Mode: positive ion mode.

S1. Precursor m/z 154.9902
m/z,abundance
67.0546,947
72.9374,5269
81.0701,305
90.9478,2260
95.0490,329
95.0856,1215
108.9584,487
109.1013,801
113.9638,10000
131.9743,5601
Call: Likely inorganic or metal-containing ion. Estimated probability 0.80. Eluted at 8.3 min.

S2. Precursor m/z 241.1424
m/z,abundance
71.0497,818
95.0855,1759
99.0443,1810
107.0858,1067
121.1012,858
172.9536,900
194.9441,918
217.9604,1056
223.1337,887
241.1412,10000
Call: Neutral losses: C6H10O4 to 95.0855. Ranked ion formulas (unconfirmed): C13H21O4+, score 0.82. Top candidate: [M+H]+ of C13H20O4. Under C13H21O4+: peaks explained: 223.1337 C13H19O3+, 107.0858 C8H11+, 99.0443 C5H7O2+, 95.0855 C7H11+, 71.0497 C4H7O+. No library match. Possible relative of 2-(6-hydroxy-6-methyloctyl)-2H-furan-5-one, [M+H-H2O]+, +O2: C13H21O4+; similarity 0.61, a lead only. Eluted at 8.3 min.

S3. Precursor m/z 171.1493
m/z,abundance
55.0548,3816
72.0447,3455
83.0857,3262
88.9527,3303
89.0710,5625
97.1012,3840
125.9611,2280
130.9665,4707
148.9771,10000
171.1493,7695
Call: Tentative composition C9H19N2O+. Eluted at 8.4 min.

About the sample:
Organism or sample type: Homo sapiens
MS platform: Q Exactive
Study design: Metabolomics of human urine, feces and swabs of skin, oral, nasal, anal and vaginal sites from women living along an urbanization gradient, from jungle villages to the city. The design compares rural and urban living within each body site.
Run details: method: C18 positive ESI, Q Exactive; extract: ethanol-water (9:1); clinical group: healthy; material: feces
Dataset: Amerindians UrbanizationGradient
